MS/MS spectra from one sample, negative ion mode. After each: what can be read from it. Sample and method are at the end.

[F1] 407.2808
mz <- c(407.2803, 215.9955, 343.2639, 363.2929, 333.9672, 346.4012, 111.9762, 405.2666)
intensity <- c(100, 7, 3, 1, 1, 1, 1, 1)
Composition C24H39O5-; not identified further. RT = 1.4 min

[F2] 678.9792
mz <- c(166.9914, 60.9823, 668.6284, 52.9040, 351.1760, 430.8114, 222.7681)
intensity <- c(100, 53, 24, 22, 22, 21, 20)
Reads as inorganic or metal-containing ion. Confidence 0.65. RT = 1.5 min

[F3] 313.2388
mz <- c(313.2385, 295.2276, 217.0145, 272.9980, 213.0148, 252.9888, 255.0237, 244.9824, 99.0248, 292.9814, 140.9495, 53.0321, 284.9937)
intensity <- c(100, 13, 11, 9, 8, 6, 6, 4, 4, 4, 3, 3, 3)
Composition C18H33O4-; not identified further. RT = 1.6 min

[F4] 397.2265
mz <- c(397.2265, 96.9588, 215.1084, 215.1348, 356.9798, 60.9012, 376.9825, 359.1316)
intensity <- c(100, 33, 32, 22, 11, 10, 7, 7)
Ion formula probably C18H37O7S-. Another ion of the same compound would help confirm this. RT = 1.8 min

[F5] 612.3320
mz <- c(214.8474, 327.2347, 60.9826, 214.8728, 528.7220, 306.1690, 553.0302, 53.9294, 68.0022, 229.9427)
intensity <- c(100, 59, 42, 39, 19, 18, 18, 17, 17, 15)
Ion formula probably C31H51NO9P-. Some main peaks are unassigned, so the spectrum may be mixed. RT = 2.1 min

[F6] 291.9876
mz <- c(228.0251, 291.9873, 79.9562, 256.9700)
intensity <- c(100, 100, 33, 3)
Ion formula probably C8H4F6NO2S-. RT = 2.2 min

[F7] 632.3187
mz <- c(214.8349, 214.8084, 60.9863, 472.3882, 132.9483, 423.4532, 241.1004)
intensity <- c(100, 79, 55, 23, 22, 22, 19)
Ion formula probably C28H52NNaO11P-. Another ion of the same compound would help confirm this. Some main peaks are unassigned, so the spectrum may be mixed. RT = 2.6 min

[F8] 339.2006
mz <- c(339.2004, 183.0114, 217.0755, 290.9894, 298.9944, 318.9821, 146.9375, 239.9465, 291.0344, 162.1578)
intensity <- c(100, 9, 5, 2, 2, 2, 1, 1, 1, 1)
Ion formula probably C19H31O3S-. A better scan would help confirm this. RT = 2.8 min

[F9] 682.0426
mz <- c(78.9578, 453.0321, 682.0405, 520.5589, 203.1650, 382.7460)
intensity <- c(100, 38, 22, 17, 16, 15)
Reads as inorganic or metal-containing ion. Confidence 0.65. The spectrum may be mixed. RT = 3.3 min

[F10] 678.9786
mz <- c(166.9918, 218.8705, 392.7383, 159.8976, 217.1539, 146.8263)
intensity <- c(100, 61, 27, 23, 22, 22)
Reads as inorganic or metal-containing ion. Confidence 0.65. RT = 3.4 min

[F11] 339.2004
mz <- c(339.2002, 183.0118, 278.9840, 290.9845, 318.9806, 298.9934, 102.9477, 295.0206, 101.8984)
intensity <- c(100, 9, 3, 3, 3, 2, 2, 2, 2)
Likely formula C19H32O3S ([M-H]-, ion C19H31O3S-). RT = 4.2 min

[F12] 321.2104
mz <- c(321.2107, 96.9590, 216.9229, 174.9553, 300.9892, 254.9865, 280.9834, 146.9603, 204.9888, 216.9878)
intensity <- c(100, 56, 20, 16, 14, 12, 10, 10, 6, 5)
Likely formula C16H34O4S ([M-H]-, ion C16H33O4S-). RT = 4.4 min

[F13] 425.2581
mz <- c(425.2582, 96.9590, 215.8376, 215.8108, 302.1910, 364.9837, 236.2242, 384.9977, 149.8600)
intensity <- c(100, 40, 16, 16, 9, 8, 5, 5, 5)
Ion formula probably C20H41O7S-. RT = 4.6 min

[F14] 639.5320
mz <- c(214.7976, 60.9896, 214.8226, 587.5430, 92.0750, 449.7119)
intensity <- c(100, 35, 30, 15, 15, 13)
Reads as inorganic or metal-containing ion. Confidence 0.65. RT = 4.7 min

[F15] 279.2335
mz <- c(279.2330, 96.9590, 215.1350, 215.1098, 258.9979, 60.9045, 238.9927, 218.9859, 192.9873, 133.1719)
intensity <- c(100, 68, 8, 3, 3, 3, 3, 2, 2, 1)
Ion formula probably C18H31O2-. The spectrum may be mixed. RT = 4.8 min

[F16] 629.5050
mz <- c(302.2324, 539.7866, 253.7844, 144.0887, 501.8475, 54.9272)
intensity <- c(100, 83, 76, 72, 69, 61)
Reads as inorganic or metal-containing ion. Confidence 0.65. RT = 4.9 min

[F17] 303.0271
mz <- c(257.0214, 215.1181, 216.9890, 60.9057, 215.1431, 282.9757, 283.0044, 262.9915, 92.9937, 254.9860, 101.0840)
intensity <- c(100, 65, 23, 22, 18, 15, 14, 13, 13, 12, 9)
Mass differences fit CH2O2 to 257.0214. Small ions: 101.0840 C3H9N4-. RT = 6.1 min

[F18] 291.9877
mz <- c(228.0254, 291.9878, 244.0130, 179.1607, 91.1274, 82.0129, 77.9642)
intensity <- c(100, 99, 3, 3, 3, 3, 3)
Ion formula probably C8H4F6NO2S-. Confidence 0.69. RT = 6.4 min.
Candidates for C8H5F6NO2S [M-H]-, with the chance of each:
3,5-bis(trifluoromethyl)benzenesulfonamide, NS(=O)(=O)c1cc(C(F)(F)F)cc(C(F)(F)F)c1: 10%
1-(sulfinoamino)-3,5-bis(trifluoromethyl)benzene, O=S(O)Nc1cc(C(F)(F)F)cc(C(F)(F)F)c1: 4%
other: 86%
Fragment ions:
m/z 228.0254 C8H4F6N- (loss of O2S)
m/z 291.9878 C8H4F6NO2S- (precursor)

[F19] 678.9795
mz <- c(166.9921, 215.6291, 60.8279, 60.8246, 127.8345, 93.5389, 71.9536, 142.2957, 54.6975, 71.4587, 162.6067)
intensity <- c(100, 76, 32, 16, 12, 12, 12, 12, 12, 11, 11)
Reads as inorganic or metal-containing ion. A better scan would help confirm this. Confidence 0.78. RT = 6.7 min

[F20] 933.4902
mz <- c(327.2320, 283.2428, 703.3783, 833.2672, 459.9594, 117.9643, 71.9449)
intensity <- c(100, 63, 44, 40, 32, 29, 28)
Ion formula probably C46H79O15P2-. RT = 7.1 min

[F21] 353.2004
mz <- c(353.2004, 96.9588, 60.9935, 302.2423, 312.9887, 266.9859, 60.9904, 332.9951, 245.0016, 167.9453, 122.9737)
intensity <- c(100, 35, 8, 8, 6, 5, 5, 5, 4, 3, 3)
Composition C16H33O6S-; not identified further. Another ion of the same compound would help confirm this. RT = 7.2 min

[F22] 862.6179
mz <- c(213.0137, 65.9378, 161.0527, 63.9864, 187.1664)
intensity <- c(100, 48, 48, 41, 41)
Ion formula probably C46H89NO11P-. RT = 7.2 min

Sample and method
Sample origin: Mus musculus
Acquired on: Thermo Q Exactive HF-X Orbitrap
Preparation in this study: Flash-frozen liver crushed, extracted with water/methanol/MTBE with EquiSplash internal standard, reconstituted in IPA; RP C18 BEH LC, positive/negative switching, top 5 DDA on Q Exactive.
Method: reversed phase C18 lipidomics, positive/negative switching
Material: liver
Genotype: wild type
Extract: water/methanol/MTBE liquid-liquid partition
Strain: C57BL/6J
Study: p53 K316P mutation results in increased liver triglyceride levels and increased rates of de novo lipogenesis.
